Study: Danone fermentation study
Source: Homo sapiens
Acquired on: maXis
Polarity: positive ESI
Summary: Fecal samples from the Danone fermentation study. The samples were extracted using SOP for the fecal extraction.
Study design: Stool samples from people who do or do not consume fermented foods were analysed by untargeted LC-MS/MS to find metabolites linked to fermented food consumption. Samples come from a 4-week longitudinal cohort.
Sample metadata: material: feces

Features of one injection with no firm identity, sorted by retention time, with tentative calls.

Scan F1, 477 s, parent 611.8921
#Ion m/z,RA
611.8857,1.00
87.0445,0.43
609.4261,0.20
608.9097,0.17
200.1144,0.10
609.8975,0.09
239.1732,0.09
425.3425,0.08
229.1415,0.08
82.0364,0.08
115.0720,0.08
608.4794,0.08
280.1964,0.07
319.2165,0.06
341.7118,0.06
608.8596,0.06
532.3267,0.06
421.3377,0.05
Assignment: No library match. No confident formula. By mass alone: 87.0445 C4H7O2+.

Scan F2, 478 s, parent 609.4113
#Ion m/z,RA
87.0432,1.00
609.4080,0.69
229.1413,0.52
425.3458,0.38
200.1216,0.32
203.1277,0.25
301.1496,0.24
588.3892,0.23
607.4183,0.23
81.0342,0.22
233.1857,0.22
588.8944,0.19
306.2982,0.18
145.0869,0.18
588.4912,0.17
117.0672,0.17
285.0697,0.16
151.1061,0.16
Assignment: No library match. No confident formula. By mass alone: 87.0432 C4H7O2+, 81.0342 C5H5O+.

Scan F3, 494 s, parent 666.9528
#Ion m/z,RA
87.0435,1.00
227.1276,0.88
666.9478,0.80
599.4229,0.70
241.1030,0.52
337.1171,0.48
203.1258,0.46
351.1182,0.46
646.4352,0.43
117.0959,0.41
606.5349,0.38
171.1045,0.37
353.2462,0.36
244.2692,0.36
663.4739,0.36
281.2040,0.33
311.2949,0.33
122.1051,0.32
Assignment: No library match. No confident formula. By mass alone: 87.0435 C4H7O2+.

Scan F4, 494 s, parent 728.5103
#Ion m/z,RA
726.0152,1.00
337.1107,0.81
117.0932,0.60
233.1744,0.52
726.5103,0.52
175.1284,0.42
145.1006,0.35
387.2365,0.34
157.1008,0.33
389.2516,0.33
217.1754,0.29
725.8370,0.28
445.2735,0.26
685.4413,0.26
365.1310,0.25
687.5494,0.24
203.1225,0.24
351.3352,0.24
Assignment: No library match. No confident formula. By mass alone: 157.1008 C12H13+, 145.1006 C11H13+.

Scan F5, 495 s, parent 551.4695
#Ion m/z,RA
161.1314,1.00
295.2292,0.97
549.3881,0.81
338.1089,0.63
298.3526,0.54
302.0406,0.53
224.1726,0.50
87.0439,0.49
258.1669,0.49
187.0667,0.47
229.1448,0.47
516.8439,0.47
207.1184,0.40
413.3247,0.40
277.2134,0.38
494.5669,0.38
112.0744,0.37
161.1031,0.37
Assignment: Best ion formula, uncertain: C34H63O5+. A better scan would help confirm this.

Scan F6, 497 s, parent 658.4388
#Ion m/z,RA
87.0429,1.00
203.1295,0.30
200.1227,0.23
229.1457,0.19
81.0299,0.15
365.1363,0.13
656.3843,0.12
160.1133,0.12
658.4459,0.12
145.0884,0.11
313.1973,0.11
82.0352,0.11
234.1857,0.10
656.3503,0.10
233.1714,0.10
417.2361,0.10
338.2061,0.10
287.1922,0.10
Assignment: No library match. No confident formula.

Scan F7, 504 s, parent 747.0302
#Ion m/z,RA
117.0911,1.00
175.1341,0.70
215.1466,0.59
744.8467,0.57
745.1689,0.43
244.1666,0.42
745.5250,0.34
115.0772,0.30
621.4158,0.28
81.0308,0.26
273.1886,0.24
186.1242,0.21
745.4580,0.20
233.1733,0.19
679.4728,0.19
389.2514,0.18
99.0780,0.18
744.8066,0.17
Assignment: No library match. No confident formula. By mass alone: 117.0911 C6H13O2+.

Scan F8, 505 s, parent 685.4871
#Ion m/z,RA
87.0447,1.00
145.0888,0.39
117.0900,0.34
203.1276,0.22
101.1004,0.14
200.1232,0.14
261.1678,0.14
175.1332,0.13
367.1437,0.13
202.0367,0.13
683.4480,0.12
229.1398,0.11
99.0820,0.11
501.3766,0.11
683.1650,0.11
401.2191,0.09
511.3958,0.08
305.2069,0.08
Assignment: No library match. No confident formula. By mass alone: 87.0447 C4H7O2+.

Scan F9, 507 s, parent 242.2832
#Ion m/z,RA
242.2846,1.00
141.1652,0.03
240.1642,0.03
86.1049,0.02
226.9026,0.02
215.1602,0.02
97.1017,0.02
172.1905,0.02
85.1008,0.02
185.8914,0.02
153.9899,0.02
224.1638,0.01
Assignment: Best ion formula, uncertain: C16H36N+. A better scan would help confirm this.

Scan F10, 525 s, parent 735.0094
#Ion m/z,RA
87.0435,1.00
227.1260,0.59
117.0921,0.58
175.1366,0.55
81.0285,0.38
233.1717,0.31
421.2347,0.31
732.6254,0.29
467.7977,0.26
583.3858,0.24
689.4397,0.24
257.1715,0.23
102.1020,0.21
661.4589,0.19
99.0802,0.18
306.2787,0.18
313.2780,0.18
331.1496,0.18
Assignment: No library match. No confident formula. By mass alone: 102.1020 C4H12N3+, 87.0435 C4H7O2+.

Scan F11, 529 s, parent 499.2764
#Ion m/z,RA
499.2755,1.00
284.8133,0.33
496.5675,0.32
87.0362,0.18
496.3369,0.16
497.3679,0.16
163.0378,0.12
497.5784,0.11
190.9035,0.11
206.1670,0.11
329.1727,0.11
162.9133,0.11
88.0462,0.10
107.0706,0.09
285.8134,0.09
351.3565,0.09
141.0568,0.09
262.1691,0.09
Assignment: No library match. No confident formula. By mass alone: 107.0706 C4H11O3+.

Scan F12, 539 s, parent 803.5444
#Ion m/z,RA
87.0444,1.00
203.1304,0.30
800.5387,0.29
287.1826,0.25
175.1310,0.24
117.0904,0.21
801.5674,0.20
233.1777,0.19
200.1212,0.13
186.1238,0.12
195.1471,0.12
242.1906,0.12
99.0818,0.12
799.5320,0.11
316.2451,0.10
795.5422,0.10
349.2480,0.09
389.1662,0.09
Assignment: Best ion formula, uncertain: C48H76NaO8+. A better scan would help confirm this.

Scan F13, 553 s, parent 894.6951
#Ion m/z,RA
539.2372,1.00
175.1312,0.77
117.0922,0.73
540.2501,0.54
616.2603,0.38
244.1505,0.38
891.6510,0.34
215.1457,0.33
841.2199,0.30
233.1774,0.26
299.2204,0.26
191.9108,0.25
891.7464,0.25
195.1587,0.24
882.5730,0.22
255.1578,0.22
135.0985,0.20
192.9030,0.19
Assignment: Best ion formula, uncertain: C50H97NNaO10+. Another ion of the same compound would help confirm this.

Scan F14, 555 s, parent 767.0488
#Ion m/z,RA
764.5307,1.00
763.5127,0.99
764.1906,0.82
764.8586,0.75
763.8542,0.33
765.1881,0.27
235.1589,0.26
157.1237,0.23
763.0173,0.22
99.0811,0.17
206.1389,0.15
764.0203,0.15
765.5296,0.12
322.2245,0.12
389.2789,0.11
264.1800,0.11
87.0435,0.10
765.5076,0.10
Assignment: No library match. No confident formula. By mass alone: 99.0811 C6H11O+, 87.0435 C4H7O2+.

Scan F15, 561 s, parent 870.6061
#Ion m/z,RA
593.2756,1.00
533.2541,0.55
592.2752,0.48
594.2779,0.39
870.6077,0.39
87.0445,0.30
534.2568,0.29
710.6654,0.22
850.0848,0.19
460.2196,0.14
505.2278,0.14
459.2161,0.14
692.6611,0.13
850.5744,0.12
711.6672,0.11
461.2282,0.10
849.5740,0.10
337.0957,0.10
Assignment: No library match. No confident formula. By mass alone: 87.0445 C4H7O2+.
